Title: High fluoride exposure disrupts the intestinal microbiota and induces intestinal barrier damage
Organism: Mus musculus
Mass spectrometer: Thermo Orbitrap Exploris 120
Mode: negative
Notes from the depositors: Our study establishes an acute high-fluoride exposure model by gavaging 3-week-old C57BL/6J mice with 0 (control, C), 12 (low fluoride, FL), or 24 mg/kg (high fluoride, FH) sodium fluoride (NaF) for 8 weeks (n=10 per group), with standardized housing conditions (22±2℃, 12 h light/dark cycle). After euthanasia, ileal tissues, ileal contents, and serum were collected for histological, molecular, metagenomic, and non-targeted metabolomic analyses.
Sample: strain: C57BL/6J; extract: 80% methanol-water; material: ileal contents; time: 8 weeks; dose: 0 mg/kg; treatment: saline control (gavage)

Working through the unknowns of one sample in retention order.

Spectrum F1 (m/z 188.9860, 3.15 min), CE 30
dominant, over 60%: m/z 109.029 [C6H5O2- loss of SO3]; 188.986 [C6H5O5S- (precursor)]
minor, 5 to 25%: m/z 79.957; 80.965 [HO3S-]; 100.953; 129.056
trace, up to 5%: m/z 144.898; 144.944; 160.893
What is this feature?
Ion C6H5O5S-, likely [M-H]- of C6H6O5S; structure open. This scan alone may not settle the call. (p = 0.93).
Ranked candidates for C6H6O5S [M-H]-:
- Pyrocatechol sulfate, O=S(=O)(O)Oc1ccccc1O 12%
- resorcinol sulfate, O=S(=O)(O)Oc1cccc(O)c1 8%
- Quinol sulfate, O=S(=O)(O)Oc1ccc(O)cc1 3%
- none of these 77%

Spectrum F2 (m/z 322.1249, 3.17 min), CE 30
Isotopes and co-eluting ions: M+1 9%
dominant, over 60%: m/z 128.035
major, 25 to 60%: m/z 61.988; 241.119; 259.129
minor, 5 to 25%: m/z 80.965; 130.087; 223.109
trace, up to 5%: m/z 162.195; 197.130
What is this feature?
Not annotated.

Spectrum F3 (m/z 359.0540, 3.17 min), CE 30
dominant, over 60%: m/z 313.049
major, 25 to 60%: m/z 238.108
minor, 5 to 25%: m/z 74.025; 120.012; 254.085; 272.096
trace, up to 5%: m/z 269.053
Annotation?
Mass differences fit CH2O2 to 313.049. The spectrum may be mixed.

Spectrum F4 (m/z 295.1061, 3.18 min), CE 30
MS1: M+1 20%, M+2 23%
dominant, over 60%: m/z 128.035 [C5H6NO3-]
major, 25 to 60%: m/z 80.965; 130.087 [C6H12NO2-]; 195.116 [C9H20ClO2- loss of C2N2O3]; 241.119 [C11H17N2O4- loss of H3ClO]; 259.129 [C11H19N2O5- loss of HCl]
minor, 5 to 25%: m/z 79.957; 95.061 [C5H7N2-]; 96.960; 124.007; 195.077 [C9H11N2O3-]; 213.112 [C11H17O4- loss of H3ClN2O]; 223.109 [C11H15N2O3- loss of H5ClO2]; 277.110
trace, up to 5%: m/z 59.014 [C2H3O2-]; 259.077; 277.075
Annotation?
[M+Cl]- of C11H20N2O5; a weak lead is gamma-Glutamylleucine, CC(C)CC(NC(=O)CCC(N)C(=O)O)C(=O)O or something close to it. Class: Carboxylic acids and derivatives. (p = 0.69).
Ranked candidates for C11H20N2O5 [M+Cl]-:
- gamma-Glutamylleucine, CC(C)CC(NC(=O)CCC(N)C(=O)O)C(=O)O 43%
- gamma-Glu-Ile, CCC(C)C(NC(=O)CCC(N)C(=O)O)C(=O)O 11%
- 2-[[(4S)-4-amino-4-carboxybutanoyl]amino]hexanoic acid, CCCCC(NC(=O)CCC(N)C(=O)O)C(=O)O 4%
- Leu-Glu, CC(C)CC(N)C(=O)NC(CCC(=O)O)C(=O)O 4%
- Glu-Leu, CC(C)CC(NC(=O)C(N)CCC(=O)O)C(=O)O 4%
- none of these 34%

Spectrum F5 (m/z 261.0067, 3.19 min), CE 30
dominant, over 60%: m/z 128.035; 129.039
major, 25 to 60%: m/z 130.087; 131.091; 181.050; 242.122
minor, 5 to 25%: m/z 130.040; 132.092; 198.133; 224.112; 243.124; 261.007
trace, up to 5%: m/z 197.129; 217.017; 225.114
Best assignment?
The ion is C9H9O7S-. Much of the strong signal is not assigned to this ion. The spectrum may be mixed.

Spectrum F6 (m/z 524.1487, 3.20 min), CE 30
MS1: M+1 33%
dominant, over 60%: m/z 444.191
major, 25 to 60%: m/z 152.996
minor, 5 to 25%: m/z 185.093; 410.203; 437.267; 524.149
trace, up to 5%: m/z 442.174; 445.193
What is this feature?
Mass differences fit SO3 to 444.191. Formula candidates: C27H27FN3O3S2-, score 0.31.

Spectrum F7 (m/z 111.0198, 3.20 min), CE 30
dominant, over 60%: m/z 111.020 [C4H3N2O2- (precursor)]
major, 25 to 60%: m/z 41.998 [CNO- loss of C3H3NO]
trace, up to 5%: m/z 48.939; 81.052
What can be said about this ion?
Ion C4H3N2O2-, likely [M-H]- of C4H4N2O2; structure open. (p = 0.84).
Ranked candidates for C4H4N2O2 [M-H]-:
- Uracil, O=c1cc[nH]c(=O)[nH]1 41%
- none of these 59%

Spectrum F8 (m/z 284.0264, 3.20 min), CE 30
dominant, over 60%: m/z 130.087 [C6H12NO2-]; 204.070 [C8H14NO3S- loss of SO3]; 240.171
major, 25 to 60%: m/z 158.064 [C7H12NOS-]; 284.026 [C8H14NO6S2- (precursor)]
minor, 5 to 25%: m/z 80.965 [HO3S-]; 112.937 [HO3S2-]; 126.092 [C7H12NO-]; 127.087; 143.119; 153.067; 155.979 [C2H6NO3S2-]; 220.064 [C8H14NO4S- loss of O2S]; 267.098
trace, up to 5%: m/z 202.053 [C8H12NO3S- loss of H2O3S]; 247.977
Identity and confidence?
Best ion formula, uncertain: C8H14NO6S2-. (p = 0.66) The spectrum may be mixed.

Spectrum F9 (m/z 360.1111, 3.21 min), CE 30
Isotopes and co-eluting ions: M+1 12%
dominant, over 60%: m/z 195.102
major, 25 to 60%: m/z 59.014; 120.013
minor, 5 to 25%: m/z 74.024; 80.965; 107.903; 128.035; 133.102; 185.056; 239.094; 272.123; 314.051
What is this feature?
Formula candidates: C15H22NO7S-, score 0.25.

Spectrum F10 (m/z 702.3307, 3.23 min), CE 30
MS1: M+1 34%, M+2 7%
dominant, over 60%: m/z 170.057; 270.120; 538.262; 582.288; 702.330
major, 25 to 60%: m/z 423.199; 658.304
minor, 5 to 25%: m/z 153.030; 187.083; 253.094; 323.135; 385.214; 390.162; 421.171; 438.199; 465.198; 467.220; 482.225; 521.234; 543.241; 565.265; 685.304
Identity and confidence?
No confident match or formula.

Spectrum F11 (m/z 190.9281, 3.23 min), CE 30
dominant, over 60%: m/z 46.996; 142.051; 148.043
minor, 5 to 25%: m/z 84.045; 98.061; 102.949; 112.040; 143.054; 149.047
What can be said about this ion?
Likely inorganic or metal-containing ion. This scan alone may not settle the call. (p = 0.78) The spectrum may be mixed.

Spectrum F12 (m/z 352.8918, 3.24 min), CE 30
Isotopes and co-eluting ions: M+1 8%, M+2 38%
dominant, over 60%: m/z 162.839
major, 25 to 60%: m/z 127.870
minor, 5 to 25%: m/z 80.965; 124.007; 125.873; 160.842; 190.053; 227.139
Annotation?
Likely inorganic or metal-containing ion. (p = 0.80)

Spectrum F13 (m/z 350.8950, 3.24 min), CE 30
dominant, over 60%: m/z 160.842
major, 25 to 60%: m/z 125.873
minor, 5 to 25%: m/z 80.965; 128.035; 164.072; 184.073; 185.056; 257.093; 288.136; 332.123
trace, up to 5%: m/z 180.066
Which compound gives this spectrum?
Likely inorganic or metal-containing ion. (p = 0.80) The spectrum may be mixed.

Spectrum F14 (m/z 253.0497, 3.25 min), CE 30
dominant, over 60%: m/z 61.988
major, 25 to 60%: m/z 79.957
minor, 5 to 25%: m/z 80.965 [HO3S-]; 87.009 [C3H3O3-]; 190.052
trace, up to 5%: m/z 145.040
Best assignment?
Best ion formula, uncertain: C7H13N2O6S-. (p = 0.79)

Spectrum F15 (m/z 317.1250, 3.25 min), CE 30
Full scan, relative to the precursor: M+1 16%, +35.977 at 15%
dominant, over 60%: m/z 74.025 [C2H4NO2-]; 144.078 [C5H10N3O2-]; 188.067 [C6H10N3O4-]
major, 25 to 60%: m/z 279.950; 281.947; 317.123 [C15H17N4O4- (precursor)]
minor, 5 to 25%: m/z 79.957; 80.965; 87.056 [C3H7N2O-]; 113.035 [C4H5N2O2-]; 116.051 [C8H6N-]; 127.870; 191.108 [C12H15O2-]; 220.938; 273.092; 273.135 [C14H17N4O2- loss of CO2]; 280.952
trace, up to 5%: m/z 165.103 [C9H13N2O-]; 199.089; 222.933; 264.930; 266.924
Annotation?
[M-H]- of C15H18N4O4; a weak lead is NCC(=O)NC(Cc1c[nH]c2ccccc12)C(=O)NCC(=O)O or something close to it. Class: Carboxylic acids and derivatives. (p = 0.52).
Ranked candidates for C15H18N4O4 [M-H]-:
- NCC(=O)NC(Cc1c[nH]c2ccccc12)C(=O)NCC(=O)O 52%
- NC(Cc1c[nH]c2ccccc12)C(=O)NCC(=O)NCC(=O)O 6%
- none of these 42%

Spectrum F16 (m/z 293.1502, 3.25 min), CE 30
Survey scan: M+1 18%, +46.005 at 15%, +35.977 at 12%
dominant, over 60%: m/z 193.098 [C10H13N2O2-]; 293.150 [C15H21N2O4- (precursor)]
minor, 5 to 25%: m/z 80.965; 107.050 [C7H7O-]; 116.018; 130.087 [C6H12NO2-]; 141.104 [C7H13N2O-]; 187.109 [C8H15N2O3-]; 249.160 [C14H21N2O2- loss of CO2]
trace, up to 5%: m/z 79.958
Annotation?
[M-H]- of C15H22N2O4; a weak lead is H-Tyr-Leu-OH, CC(C)CC(NC(=O)C(N)Cc1ccc(O)cc1)C(=O)O or something close to it. Class: Carboxylic acids and derivatives. (p = 0.65).
Ranked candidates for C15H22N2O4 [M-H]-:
- H-Tyr-Ile-OH, CCC(C)C(NC(=O)C(N)Cc1ccc(O)cc1)C(=O)O 12%
- H-Tyr-Leu-OH, CC(C)CC(NC(=O)C(N)Cc1ccc(O)cc1)C(=O)O 11%
- CC(C)(C)N(CC(=O)O)C(=O)C(N)Cc1ccc(O)cc1 4%
- none of these 73%

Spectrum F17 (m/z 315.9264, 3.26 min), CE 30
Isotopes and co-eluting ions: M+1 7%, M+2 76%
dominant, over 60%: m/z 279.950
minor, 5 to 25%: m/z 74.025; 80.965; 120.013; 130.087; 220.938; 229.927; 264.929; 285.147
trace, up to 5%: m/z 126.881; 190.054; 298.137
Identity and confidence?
Likely inorganic or metal-containing ion. (p = 0.80)

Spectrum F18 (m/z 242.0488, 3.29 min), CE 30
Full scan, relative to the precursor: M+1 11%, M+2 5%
dominant, over 60%: m/z 242.049 [C10H12NO4S- (precursor)]
major, 25 to 60%: m/z 124.007 [C2H6NO3S- taurine]
trace, up to 5%: m/z 162.019
What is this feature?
[M-H]- of C10H13NO4S, probably phenylacetyltaurine, O=C(Cc1ccccc1)NCCS(=O)(=O)O. Class: Benzene and substituted derivatives. (p = 0.75).
Ranked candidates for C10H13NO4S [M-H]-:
- phenylacetyltaurine, O=C(Cc1ccccc1)NCCS(=O)(=O)O 75%
- none of these 25%

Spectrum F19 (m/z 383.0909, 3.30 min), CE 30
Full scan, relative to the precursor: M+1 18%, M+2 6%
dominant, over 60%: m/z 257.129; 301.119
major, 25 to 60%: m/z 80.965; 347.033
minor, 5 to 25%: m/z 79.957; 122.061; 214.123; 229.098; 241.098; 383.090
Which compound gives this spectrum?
Formula candidates: C16H19N2O7S-, score 0.80. If right, neutral C16H20N2O7S, [M-H]-. Assuming C16H19N2O7S-: fragment formulas: 301.119 C16H17N2O4-, 257.129 C15H17N2O2-, 241.098 C14H13N2O2-, 229.098 C13H13N2O2-, 214.123 C14H16NO-, 122.061 C7H8NO-, 80.965 HO3S-.

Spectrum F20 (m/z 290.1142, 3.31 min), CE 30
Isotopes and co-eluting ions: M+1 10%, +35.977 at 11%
dominant, over 60%: m/z 131.046 [C4H7N2O3-]; 260.103 [C13H14N3O3- loss of CH2O]
major, 25 to 60%: m/z 80.965; 216.114 [C12H14N3O- loss of C2H2O3]; 247.025; 290.113 [C14H16N3O4- (precursor)]
minor, 5 to 25%: m/z 79.958; 124.008; 138.876; 161.056 [C5H9N2O4-]; 165.001; 188.093; 203.082 [C11H11N2O2- loss of C3H5NO2]; 246.083; 274.956
Annotation?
[M-H]- of C14H17N3O4; a weak lead is NC(CO)C(=O)NC(Cc1c[nH]c2ccccc12)C(=O)O or something close to it. Class: Carboxylic acids and derivatives. (p = 0.64).
Ranked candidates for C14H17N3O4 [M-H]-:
- NC(CO)C(=O)NC(Cc1c[nH]c2ccccc12)C(=O)O 64%
- none of these 36%

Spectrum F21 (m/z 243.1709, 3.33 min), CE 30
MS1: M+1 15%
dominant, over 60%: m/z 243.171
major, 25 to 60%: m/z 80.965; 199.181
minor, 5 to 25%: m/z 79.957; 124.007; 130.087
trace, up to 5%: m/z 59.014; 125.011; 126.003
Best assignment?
The ion is C12H23N2O3-.

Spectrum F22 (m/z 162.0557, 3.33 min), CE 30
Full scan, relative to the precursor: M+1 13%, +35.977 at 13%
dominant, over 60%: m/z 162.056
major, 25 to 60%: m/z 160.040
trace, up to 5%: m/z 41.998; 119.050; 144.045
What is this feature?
The ion is C9H8NO2-.
